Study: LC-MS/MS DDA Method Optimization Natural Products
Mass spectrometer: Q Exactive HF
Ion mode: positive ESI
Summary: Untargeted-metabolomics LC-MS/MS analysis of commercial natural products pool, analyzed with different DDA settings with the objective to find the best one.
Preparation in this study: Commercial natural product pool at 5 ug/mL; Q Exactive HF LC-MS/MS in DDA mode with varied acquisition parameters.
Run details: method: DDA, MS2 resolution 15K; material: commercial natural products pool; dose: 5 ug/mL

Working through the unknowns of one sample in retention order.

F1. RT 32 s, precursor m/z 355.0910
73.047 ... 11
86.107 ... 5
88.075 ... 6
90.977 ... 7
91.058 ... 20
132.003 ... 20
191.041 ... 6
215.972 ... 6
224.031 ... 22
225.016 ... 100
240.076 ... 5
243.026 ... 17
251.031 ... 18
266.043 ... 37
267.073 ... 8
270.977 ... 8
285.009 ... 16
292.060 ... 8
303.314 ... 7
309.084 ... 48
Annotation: Candidate ion formulas, none certain: C16H14F3N2O4+, score 0.46. Fragments with one fitting formula: 88.075 C4H10NO+.

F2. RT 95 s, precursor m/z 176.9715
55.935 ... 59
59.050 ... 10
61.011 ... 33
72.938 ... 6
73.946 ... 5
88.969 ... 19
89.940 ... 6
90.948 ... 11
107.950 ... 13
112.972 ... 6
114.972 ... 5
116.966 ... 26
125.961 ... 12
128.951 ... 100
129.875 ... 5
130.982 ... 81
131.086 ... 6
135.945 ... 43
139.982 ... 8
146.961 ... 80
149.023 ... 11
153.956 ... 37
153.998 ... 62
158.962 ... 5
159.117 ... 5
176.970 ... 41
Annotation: Likely inorganic or metal-containing ion.

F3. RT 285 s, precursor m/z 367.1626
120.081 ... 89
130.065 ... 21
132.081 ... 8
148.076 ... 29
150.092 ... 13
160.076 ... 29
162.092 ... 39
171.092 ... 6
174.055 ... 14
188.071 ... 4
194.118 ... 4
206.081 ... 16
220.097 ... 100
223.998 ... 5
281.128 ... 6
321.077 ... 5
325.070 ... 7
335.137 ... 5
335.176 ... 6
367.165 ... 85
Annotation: Fragments with one fitting formula: 171.092 C11H11N2+, 150.092 C9H12NO+, 132.081 C9H10N+, 130.065 C9H8N+, 120.081 C8H10N+. Often a marker: 130.065 (indole methylene), 120.081 (phenylalanine immonium); isomers are possible.

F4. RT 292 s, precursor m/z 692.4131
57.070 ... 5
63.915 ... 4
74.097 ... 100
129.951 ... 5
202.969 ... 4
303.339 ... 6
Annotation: Fragments with one fitting formula: 74.097 C4H12N+, 57.070 C4H9+.

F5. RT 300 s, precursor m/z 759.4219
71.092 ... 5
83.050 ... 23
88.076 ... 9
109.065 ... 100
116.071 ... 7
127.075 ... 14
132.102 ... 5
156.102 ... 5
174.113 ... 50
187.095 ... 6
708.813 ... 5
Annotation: Candidate ion formulas, none certain: C44H59N2O9+, score 0.09. Fragments with one fitting formula: 174.113 C8H16NO3+, 156.102 C8H14NO2+, 127.075 C7H11O2+, 116.071 C5H10NO2+, 109.065 C7H9O+, 88.076 C4H10NO+, 83.050 C5H7O+.

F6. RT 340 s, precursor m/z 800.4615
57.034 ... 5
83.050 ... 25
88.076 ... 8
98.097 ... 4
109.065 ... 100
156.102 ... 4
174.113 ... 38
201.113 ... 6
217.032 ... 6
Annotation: Fragments with one fitting formula: 174.113 C8H16NO3+, 109.065 C7H9O+, 88.076 C4H10NO+, 83.050 C5H7O+.

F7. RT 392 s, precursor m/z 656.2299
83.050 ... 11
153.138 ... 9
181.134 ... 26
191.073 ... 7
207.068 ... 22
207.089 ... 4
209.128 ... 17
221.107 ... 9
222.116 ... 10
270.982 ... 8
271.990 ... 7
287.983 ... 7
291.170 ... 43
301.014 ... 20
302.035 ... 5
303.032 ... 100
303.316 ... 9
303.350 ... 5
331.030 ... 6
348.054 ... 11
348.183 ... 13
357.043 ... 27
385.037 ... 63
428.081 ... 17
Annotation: Fragments with one fitting formula: 153.138 C9H17N2+, 83.050 C5H7O+.

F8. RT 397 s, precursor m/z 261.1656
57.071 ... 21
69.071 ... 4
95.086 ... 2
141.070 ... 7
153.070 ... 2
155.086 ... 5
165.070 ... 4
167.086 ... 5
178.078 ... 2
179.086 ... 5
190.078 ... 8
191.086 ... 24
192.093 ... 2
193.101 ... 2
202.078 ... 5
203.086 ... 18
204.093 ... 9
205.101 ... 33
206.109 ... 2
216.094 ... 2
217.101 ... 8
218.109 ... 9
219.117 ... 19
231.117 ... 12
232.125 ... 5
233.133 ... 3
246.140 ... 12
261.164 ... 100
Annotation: Fragments with one fitting formula: 155.086 C12H11+, 141.070 C11H9+, 95.086 C7H11+, 69.071 C5H9+, 57.071 C4H9+.

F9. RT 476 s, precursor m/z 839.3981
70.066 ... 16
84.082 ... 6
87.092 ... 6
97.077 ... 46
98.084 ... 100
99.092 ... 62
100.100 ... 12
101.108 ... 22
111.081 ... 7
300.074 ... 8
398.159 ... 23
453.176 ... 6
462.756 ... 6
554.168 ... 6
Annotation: Best ion formula, uncertain: C45H55N6O10+.
Peak formulas, by exact mass: 554.168 C29H24N5O7+; 300.074 C13H10N5O4+; 111.081 C7H11O+; 101.108 C5H13N2+; 99.092 C5H11N2+; 97.077 C5H9N2+; 87.092 C4H11N2+; 84.082 C5H10N+; 70.066 C4H8N+

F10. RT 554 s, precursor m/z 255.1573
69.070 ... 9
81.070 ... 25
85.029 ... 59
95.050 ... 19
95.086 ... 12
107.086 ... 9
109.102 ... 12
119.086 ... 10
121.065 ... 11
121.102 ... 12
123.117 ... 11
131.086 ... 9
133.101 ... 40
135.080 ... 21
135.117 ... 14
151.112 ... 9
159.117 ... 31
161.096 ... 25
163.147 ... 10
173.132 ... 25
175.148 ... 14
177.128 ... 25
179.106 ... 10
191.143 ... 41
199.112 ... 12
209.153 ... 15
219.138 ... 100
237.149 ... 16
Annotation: Neutral losses: CH2O2 to 209.153. Fragments with one fitting formula: 135.117 C10H15+, 135.080 C9H11O+, 133.101 C10H13+, 123.117 C9H15+, 121.065 C8H9O+, 107.086 C8H11+, 69.070 C5H9+.

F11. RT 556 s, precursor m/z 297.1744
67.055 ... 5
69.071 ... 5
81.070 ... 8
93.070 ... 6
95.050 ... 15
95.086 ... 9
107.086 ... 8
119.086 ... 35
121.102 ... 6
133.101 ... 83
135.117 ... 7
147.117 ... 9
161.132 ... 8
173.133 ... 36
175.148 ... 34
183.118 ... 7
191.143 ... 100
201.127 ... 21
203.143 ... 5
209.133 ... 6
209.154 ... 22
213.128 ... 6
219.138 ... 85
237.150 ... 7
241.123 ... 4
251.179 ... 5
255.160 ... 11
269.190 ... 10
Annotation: Fragments with one fitting formula: 173.133 C13H17+, 161.132 C12H17+, 147.117 C11H15+, 135.117 C10H15+, 133.101 C10H13+, 121.102 C9H13+, 119.086 C9H11+, 107.086 C8H11+, 95.086 C7H11+, 95.050 C6H7O+, 93.070 C7H9+, 81.070 C6H9+, 69.071 C5H9+.

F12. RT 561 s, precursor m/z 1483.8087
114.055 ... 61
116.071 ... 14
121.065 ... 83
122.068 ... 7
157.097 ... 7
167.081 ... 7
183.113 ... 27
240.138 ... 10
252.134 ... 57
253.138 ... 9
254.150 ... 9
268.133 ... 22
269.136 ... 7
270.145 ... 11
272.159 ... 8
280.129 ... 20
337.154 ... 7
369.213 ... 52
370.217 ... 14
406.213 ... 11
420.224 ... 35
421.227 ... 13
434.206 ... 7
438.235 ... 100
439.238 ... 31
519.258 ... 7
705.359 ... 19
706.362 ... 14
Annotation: Fragments with one fitting formula: 121.065 C8H9O+, 116.071 C5H10NO2+, 114.055 C5H8NO2+.

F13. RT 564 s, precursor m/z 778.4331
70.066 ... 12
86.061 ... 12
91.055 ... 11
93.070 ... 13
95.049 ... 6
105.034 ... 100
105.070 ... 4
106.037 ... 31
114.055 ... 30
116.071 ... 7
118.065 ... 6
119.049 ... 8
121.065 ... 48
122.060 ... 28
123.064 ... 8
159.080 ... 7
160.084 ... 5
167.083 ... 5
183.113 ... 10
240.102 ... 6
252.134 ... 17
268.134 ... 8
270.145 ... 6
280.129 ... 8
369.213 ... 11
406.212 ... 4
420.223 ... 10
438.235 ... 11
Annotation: Fragments with one fitting formula: 122.060 C7H8NO+, 121.065 C8H9O+, 118.065 C8H8N+, 116.071 C5H10NO2+, 114.055 C5H8NO2+, 95.049 C6H7O+, 93.070 C7H9+, 91.055 C7H7+, 86.061 C4H8NO+, 70.066 C4H8N+.

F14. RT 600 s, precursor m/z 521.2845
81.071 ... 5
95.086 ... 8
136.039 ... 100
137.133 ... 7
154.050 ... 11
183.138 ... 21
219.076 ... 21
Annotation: Candidate ion formulas, none certain: C27H41N2O8+, score 0.10. Fragments with one fitting formula: 137.133 C10H17+, 95.086 C7H11+, 81.071 C6H9+.

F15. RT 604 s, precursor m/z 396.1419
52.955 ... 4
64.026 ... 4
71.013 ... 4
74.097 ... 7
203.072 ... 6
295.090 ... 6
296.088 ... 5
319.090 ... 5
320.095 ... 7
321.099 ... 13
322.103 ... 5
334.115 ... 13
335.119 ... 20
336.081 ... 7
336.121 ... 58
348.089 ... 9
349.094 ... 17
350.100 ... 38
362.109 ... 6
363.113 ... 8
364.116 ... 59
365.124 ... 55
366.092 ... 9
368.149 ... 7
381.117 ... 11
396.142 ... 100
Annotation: Best ion formula, uncertain: C20H23NNaO6+.
Peak formulas, by exact mass: 396.142 C20H23NNaO6+ (precursor); 365.124 C19H20NNaO5+•; 364.116 C19H19NNaO5+ loss of CH4O; 350.100 C18H17NNaO5+ loss of C2H6O; 336.121 C18H19NNaO4+ loss of C2H4O2; 203.072 C12H11O3+; 74.097 C4H12N+; 71.013 C3H3O2+
